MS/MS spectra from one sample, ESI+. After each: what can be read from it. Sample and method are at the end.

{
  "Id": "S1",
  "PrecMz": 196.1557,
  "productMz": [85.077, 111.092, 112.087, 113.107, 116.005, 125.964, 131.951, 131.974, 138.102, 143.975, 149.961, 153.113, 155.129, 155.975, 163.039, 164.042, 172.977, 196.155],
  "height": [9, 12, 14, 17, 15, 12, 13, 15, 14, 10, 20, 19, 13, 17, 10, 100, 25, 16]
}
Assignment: Ion formula probably C9H18N5+. Some main peaks are unassigned, so the spectrum may be mixed. tR 6.0 min.

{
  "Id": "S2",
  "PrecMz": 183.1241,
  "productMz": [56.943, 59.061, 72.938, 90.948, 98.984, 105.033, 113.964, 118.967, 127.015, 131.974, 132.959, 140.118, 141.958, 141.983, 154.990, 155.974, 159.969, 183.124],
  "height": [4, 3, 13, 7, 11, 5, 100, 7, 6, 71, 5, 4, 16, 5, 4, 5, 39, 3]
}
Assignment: Ion formula probably C8H15N4O+. A better scan would help confirm this. Some main peaks are unassigned, so the spectrum may be mixed. tR 6.1 min.

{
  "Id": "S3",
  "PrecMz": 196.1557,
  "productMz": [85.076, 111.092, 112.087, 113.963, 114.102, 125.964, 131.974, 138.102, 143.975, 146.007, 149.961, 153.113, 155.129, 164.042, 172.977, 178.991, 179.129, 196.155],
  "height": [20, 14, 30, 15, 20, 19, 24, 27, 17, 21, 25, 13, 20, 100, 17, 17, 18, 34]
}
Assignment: Ion formula probably C9H18N5+. Some main peaks are unassigned, so the spectrum may be mixed. tR 6.1 min.

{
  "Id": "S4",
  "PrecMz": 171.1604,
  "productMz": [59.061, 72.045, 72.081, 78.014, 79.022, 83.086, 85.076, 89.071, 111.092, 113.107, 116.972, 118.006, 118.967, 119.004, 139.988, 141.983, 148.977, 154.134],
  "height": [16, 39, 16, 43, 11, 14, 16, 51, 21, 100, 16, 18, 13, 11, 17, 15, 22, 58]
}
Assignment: C8H19N4+; most likely C8H18N4 as [M+H]+. No structure assigned. tR 6.0 min.

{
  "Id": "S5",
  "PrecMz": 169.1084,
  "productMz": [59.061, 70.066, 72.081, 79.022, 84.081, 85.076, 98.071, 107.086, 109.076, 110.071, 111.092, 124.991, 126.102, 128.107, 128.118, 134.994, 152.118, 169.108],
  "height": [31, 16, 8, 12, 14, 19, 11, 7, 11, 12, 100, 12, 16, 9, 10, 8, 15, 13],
  "ion": ["C2H7N2+", "C4H8N+ loss of C3H5N3O", "C4H10N+ loss of C3H3N3O", "", "C5H10N+ loss of C2H3N3O", "C4H9N2+ loss of C3H4N2O", "C4H8N3+ loss of C3H5NO", "", "C6H9N2+ loss of CH4N2O", "C5H8N3+ loss of C2H5NO", "C6H11N2+ loss of CH2N2O", "", "C6H12N3+ loss of HNCO", "", "", "", "", "precursor"]
}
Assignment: C7H13N4O+; most likely C7H12N4O as [M+H]+. No structure assigned. tR 6.1 min.

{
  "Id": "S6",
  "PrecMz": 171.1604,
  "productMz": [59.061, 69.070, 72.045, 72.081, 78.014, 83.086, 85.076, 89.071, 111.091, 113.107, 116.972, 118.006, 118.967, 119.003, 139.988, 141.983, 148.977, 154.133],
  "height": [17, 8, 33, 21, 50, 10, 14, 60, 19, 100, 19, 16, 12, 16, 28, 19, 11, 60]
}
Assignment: C8H19N4+; most likely C8H18N4 as [M+H]+. No structure assigned. tR 6.1 min.

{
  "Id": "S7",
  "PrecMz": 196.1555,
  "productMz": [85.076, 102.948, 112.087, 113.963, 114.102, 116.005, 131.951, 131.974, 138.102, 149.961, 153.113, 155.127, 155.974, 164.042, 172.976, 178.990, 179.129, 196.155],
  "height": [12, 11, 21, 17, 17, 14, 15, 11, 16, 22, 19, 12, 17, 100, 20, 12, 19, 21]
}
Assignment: Ion formula probably C9H18N5+. Some main peaks are unassigned, so the spectrum may be mixed. tR 6.1 min.

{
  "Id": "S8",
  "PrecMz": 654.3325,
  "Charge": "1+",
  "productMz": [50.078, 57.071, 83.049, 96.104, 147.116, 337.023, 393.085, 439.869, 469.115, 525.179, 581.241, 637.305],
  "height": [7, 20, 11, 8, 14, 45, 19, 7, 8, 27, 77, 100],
  "ion": ["", "C4H9+", "C5H7O+", "", "C11H15+", "", "C15H23O8P2+", "", "C21H27O8P2+", "C25H35O8P2+", "C29H43O8P2+ loss of C4H11N", "C33H51O8P2+ loss of NH3"]
}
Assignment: Ion formula probably C33H54NO8P2+. tR 5.9 min.
Possible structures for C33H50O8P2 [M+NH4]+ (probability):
CC(C)(C)c1ccc(OP2(=O)OCC3(CO2)COP(=O)(Oc2ccc(C(C)(C)C)cc2C(C)(C)C)OC3)c(C(C)(C)C)c1, p=0.51
other, p=0.49

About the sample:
Acquired on: LTQ Orbitrap
Preparation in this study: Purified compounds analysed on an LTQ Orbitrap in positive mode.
Sample metadata: material: purified plant natural compounds; run type: standard; method: LTQ Orbitrap, positive mode
Study: MSMS-Chooser-[PF077-STDS-01]
Tags: Natural Products, Plant isolated compounds
